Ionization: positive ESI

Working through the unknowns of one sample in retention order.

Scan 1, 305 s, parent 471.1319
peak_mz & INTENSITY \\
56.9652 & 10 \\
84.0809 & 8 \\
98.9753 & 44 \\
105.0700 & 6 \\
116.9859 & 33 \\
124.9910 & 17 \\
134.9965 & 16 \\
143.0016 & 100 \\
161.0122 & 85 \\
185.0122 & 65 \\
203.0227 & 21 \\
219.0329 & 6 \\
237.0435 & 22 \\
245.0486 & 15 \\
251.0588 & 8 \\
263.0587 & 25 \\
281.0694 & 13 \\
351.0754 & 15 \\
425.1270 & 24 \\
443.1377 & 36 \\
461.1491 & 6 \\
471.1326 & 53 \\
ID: Neutral losses: CO to 443.1377, CH2O2 to 425.1270. Low-mass fragments fit 105.0700 C8H9+, 84.0809 C5H10N+. Candidate ion formulas, none certain: C21H29O8P2+, score 0.23. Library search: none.

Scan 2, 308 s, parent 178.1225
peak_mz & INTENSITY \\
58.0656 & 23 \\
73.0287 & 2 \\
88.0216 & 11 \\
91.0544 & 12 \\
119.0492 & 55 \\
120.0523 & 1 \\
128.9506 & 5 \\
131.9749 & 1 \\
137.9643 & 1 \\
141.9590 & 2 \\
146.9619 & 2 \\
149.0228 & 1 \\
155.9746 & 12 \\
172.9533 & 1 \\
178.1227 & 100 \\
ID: Ion formula C11H16NO+; adduct and structure open. This scan alone may not settle the call. Estimated probability 0.98.
Peak formulas, by exact mass: 58.0656 C3H8N+; 91.0544 C7H7+ (loss of C4H9NO); 119.0492 C8H7O+ (loss of C3H9N); 178.1227 C11H16NO+ precursor
Candidates for C11H16NO [M]+, with the chance of each: (2-formylphenyl)methyl-trimethylazanium, C[N+](C)(C)Cc1ccccc1C=O, p=0.25; trimethyl(phenacyl)azanium, C[N+](C)(C)CC(=O)c1ccccc1, p=0.15; (3-formylphenyl)methyl-trimethylazanium, C[N+](C)(C)Cc1cccc(C=O)c1, p=0.09; (4-formylphenyl)methyl-trimethylazanium, C[N+](C)(C)Cc1ccc(C=O)cc1, p=0.06; something else, p=0.45

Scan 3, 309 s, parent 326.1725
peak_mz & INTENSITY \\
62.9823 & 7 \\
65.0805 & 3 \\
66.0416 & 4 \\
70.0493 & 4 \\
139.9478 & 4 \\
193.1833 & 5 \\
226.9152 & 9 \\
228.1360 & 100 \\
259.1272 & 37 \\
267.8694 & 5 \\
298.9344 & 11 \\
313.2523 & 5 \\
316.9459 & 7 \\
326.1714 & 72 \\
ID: C18H25NNaO3+; most likely C18H25NO3 as [M+Na]+. No structure assigned. This ion alone may not settle the call. Estimated probability 0.73.
Peak formulas, by exact mass: 228.1360 C13H19NNaO+ (loss of C5H6O2); 326.1714 C18H25NNaO3+ precursor

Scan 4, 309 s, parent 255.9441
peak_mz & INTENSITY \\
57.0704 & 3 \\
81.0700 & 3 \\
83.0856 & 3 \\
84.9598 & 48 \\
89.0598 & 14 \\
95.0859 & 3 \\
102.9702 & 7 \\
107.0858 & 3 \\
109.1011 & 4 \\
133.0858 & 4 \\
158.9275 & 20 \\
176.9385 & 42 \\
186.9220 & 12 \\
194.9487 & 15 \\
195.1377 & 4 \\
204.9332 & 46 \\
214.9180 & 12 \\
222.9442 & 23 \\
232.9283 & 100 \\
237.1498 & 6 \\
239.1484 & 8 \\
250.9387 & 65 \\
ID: Likely inorganic or metal-containing ion. Estimated probability 0.80.

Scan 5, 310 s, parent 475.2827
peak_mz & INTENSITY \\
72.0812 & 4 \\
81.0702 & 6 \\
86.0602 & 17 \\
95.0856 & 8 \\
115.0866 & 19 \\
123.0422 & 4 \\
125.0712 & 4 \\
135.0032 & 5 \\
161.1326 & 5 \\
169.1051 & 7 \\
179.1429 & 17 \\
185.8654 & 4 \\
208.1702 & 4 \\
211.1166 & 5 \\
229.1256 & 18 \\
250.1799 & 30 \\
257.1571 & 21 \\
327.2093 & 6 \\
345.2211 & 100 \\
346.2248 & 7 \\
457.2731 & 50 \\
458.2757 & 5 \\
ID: C23H43N2O6S+; most likely C23H42N2O6S as [M+H]+. No structure assigned. Estimated probability 0.84.
Peak formulas, by exact mass: 72.0812 C4H10N+; 81.0702 C6H9+; 86.0602 C4H8NO+; 95.0856 C7H11+; 115.0866 C5H11N2O+; 125.0712 C6H9N2O+; 135.0032 C2H3N2O5+; 161.1326 C12H17+; 169.1051 C10H17S+; 179.1429 C12H19O+; 208.1702 C13H22NO+; 229.1256 C12H21O2S+; 250.1799 C15H24NO2+; 257.1571 C14H25O2S+; 327.2093 C17H31N2O2S+; 345.2211 C17H33N2O3S+; 457.2731 C23H41N2O5S+ (loss of H2O)

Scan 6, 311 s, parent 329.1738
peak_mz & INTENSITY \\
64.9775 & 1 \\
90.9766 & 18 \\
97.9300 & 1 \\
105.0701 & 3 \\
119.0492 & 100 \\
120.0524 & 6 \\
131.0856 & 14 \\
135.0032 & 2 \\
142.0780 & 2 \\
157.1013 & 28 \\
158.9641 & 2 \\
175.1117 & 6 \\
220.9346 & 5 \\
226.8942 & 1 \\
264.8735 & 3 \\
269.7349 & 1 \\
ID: Best ion formula, uncertain: C20H25O4+. Estimated probability 0.76.
Peak formulas, by exact mass: 119.0492 C8H7O+; 131.0856 C10H11+; 157.1013 C12H13+; 175.1117 C12H15O+

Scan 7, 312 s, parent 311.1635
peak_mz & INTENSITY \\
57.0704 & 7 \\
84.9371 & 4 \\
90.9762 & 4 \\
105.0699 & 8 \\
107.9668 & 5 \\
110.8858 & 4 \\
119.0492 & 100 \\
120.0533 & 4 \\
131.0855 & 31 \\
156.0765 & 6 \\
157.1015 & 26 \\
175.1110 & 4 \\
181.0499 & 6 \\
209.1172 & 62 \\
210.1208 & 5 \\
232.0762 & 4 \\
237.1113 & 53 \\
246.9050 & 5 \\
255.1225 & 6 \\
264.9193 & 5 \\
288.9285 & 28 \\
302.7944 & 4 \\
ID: Best ion formula, uncertain: C20H23O3+. Estimated probability 0.82.
Peak formulas, by exact mass: 57.0704 C4H9+; 105.0699 C8H9+; 119.0492 C8H7O+; 131.0855 C10H11+; 157.1015 C12H13+; 175.1110 C12H15O+; 209.1172 C12H17O3+

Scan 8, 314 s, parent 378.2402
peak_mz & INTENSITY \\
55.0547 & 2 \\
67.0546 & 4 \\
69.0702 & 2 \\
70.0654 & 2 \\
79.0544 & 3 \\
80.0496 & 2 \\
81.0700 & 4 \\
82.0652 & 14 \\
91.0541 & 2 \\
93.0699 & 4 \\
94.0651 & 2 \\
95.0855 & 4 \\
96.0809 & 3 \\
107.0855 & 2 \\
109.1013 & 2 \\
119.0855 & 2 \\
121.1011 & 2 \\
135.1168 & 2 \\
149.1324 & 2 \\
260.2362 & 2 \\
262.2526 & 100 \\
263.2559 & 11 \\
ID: Ion formula C18H37NO5P+; adduct and structure open.

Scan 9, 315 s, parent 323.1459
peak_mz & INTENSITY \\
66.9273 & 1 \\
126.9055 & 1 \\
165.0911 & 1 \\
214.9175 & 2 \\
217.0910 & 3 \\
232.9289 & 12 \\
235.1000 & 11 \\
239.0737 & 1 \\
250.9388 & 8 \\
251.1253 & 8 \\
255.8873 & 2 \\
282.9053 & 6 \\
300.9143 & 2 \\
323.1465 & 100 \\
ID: Best ion formula, uncertain: C15H24NaO6+. This ion alone may not settle the call.

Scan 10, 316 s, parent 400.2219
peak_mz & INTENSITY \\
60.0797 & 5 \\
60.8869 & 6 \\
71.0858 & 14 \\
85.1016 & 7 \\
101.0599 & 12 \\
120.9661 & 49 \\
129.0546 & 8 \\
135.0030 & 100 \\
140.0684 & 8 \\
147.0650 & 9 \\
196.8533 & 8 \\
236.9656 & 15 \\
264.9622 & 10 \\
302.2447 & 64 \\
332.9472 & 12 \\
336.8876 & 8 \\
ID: Ion formula C18H36NNaO5P+; adduct and structure open. This ion alone may not settle the call. Much of the strong signal is not assigned to this ion.

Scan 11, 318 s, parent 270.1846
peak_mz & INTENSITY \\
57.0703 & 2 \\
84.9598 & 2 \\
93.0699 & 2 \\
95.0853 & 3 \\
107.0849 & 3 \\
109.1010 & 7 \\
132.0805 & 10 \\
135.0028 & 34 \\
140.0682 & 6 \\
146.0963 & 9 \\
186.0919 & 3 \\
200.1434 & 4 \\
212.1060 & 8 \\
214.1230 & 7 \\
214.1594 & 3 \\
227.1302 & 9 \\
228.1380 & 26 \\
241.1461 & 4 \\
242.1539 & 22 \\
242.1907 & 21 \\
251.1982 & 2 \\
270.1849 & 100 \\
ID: Best ion formula, uncertain: C18H24NO+. Estimated probability 0.69.
Peak formulas, by exact mass: 57.0703 C4H9+; 93.0699 C7H9+; 95.0853 C7H11+; 107.0849 C8H11+; 109.1010 C8H13+; 132.0805 C9H10N+; 146.0963 C10H12N+; 186.0919 C12H12NO+ (loss of C6H12); 200.1434 C14H18N+ (loss of C4H6O); 212.1060 C14H14NO+ (loss of C4H10); 214.1230 C14H16NO+ (loss of C4H8); 214.1594 C15H20N+ (loss of C3H4O); 227.1302 C15H17NO+•; 228.1380 C15H18NO+ (loss of C3H6); 241.1461 C16H19NO+•; 242.1539 C16H20NO+ (loss of C2H4); 242.1907 C17H24N+ (loss of CO); 270.1849 C18H24NO+ precursor

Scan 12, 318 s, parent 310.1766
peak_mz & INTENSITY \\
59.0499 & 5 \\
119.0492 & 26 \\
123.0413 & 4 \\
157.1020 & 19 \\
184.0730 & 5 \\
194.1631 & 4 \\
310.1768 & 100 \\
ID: Best ion formula, uncertain: C15H24N3O4+. This scan alone may not settle the call. Estimated probability 0.70.
Peak formulas, by exact mass: 59.0499 C3H7O+; 119.0492 C8H7O+; 157.1020 C12H13+; 184.0730 C9H12O4+•; 310.1768 C15H24N3O4+ precursor

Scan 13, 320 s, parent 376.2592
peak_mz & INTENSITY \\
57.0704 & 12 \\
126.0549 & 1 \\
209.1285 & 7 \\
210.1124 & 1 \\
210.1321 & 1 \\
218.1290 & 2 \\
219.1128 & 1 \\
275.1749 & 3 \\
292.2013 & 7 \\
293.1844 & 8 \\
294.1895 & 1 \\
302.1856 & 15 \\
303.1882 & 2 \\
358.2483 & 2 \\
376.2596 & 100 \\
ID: [M+H]+ of C21H33N3O3, probably CC(C)(C)C(=O)Nc1cc(NC(=O)C(C)(C)C)cc(NC(=O)C(C)(C)C)c1. Likely class: Benzene and substituted derivatives. Estimated probability 0.76.
Peak formulas, by exact mass: 57.0704 C4H9+; 126.0549 C6H8NO2+; 209.1285 C11H17N2O2+; 210.1124 C11H16NO3+; 218.1290 C12H16N3O+; 219.1128 C12H15N2O2+; 275.1749 C16H23N2O2+; 292.2013 C16H26N3O2+ (loss of C5H8O); 302.1856 C17H24N3O2+ (loss of C4H10O); 358.2483 C21H32N3O2+ (loss of H2O); 376.2596 C21H34N3O3+ precursor
Candidates for C21H33N3O3 [M+H]+, with the chance of each: CC(C)(C)C(=O)Nc1cc(NC(=O)C(C)(C)C)cc(NC(=O)C(C)(C)C)c1, p=0.76; something else, p=0.24

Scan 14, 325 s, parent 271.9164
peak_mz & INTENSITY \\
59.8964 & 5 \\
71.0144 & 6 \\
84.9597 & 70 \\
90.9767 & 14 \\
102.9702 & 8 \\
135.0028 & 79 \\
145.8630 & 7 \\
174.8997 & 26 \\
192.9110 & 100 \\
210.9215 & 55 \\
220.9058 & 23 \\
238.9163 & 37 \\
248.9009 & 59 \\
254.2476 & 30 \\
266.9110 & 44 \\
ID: Likely inorganic or metal-containing ion. Estimated probability 0.80.

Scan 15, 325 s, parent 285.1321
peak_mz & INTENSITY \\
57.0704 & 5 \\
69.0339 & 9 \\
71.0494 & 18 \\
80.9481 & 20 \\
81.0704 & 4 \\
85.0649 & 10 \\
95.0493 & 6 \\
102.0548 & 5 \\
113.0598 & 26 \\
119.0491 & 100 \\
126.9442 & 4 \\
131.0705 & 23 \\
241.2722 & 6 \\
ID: Best ion formula, uncertain: C14H21O6+. This ion alone may not settle the call. Estimated probability 0.73.
Peak formulas, by exact mass: 57.0704 C4H9+; 69.0339 C4H5O+; 71.0494 C4H7O+; 81.0704 C6H9+; 85.0649 C5H9O+; 95.0493 C6H7O+; 113.0598 C6H9O2+; 119.0491 C8H7O+; 131.0705 C6H11O3+

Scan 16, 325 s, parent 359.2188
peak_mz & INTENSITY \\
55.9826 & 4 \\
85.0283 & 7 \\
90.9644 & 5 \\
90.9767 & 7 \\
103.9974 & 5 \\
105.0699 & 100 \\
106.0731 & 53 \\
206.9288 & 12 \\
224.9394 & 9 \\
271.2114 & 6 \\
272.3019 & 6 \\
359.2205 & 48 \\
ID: Best ion formula, uncertain: C20H32NaO4+. Estimated probability 0.58.
Peak formulas, by exact mass: 85.0283 C4H5O2+; 105.0699 C8H9+; 359.2205 C20H32NaO4+ precursor
Candidates for C20H32O4 [M+Na]+, with the chance of each: Dihydroflexibilide, CC1=CCCC(C)(O)C2CC(CCC3(C)OC3CC1)C(C)C(=O)O2, p=0.10; something else, p=0.90

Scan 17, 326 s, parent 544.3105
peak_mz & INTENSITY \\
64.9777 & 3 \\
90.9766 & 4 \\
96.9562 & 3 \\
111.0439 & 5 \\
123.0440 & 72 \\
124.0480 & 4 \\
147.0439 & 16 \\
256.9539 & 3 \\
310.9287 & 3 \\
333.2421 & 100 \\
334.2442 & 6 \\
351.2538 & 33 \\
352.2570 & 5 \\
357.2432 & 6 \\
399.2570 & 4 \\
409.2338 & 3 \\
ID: C27H46NO10+; most likely C27H42O10 as [M+NH4]+. No structure assigned. Estimated probability 0.89.
Peak formulas, by exact mass: 111.0439 C6H7O2+; 123.0440 C7H7O2+; 147.0439 C9H7O2+; 333.2421 C21H33O3+; 351.2538 C21H35O4+
Candidates for C27H42O10 [M+NH4]+, with the chance of each: O=C(O)CCCCCCCCCCCCCCc1cc(O)cc(OC2OC(C(=O)O)C(O)C(O)C2O)c1 (in silico), p=0.15; something else, p=0.85

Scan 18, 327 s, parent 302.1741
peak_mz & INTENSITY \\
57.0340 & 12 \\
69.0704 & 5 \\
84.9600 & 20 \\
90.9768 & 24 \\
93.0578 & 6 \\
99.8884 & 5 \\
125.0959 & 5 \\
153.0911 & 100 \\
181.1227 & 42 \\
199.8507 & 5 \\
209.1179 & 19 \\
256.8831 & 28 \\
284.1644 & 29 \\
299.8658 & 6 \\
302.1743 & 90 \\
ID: Best ion formula, uncertain: C18H24NO3+. This scan alone may not settle the call. Estimated probability 0.90.
Peak formulas, by exact mass: 57.0340 C3H5O+; 69.0704 C5H9+; 125.0959 C8H13O+; 153.0911 C9H13O2+; 181.1227 C11H17O2+; 209.1179 C12H17O3+ (loss of C6H7N); 284.1644 C18H22NO2+ (loss of H2O); 302.1743 C18H24NO3+ precursor

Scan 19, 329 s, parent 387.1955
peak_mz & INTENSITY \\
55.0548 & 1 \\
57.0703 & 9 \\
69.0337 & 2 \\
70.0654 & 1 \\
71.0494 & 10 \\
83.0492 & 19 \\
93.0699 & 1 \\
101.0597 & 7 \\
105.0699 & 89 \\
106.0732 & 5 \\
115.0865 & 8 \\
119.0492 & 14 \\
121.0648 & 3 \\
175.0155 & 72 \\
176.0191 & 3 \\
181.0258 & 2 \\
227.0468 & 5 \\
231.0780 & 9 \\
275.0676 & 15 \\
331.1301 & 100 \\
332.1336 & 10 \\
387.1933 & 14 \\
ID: Low-mass fragments fit 115.0865 C5H11N2O+, 105.0699 C8H9+, 101.0597 C5H9O2+, 83.0492 C5H7O+, 71.0494 C4H7O+, 57.0703 C4H9+. Formula: undetermined. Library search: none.

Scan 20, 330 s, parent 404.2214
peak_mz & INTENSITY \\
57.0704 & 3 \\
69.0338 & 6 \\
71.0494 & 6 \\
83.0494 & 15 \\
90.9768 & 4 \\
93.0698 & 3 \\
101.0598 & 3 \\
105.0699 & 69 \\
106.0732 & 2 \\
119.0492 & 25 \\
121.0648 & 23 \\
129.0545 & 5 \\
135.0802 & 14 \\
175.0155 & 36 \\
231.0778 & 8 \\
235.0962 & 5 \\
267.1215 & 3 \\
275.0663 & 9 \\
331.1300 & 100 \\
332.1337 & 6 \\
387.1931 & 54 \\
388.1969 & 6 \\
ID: Low-mass fragments fit 135.0802 C9H11O+, 129.0545 C6H9O3+, 121.0648 C8H9O+, 105.0699 C8H9+, 83.0494 C5H7O+, 71.0494 C4H7O+, 69.0338 C4H5O+. Formula: undetermined. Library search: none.

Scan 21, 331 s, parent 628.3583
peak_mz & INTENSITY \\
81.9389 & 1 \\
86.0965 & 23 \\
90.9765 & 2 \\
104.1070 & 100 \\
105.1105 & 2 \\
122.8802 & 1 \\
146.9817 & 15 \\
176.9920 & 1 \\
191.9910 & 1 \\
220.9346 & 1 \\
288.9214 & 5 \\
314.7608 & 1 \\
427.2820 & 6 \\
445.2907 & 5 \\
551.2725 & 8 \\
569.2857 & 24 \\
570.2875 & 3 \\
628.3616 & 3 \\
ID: Tentatively the lipid PC 22:2;O (C30H56NO9P, [M+Na]+). Estimated probability 0.56.
Peak formulas, by exact mass: 86.0965 C5H12N+; 104.1070 C5H14NO+; 146.9817 C2H5NaO4P+; 569.2857 C27H47NaO9P+ (loss of C3H9N); 628.3616 C30H56NNaO9P+ precursor

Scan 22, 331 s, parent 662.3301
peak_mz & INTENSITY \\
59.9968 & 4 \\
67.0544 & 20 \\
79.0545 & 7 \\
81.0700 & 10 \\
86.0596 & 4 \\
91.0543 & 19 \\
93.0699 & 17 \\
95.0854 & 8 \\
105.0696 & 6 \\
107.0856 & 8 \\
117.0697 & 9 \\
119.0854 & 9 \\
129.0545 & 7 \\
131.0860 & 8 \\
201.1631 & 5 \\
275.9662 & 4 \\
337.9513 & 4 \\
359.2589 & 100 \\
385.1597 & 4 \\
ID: Low-mass fragments fit 131.0860 C10H11+, 129.0545 C6H9O3+, 119.0854 C9H11+, 117.0697 C9H9+, 107.0856 C8H11+, 105.0696 C8H9+, 95.0854 C7H11+, 93.0699 C7H9+, 91.0543 C7H7+, 81.0700 C6H9+, 79.0545 C6H7+, 67.0544 C5H7+. Formula: undetermined. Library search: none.
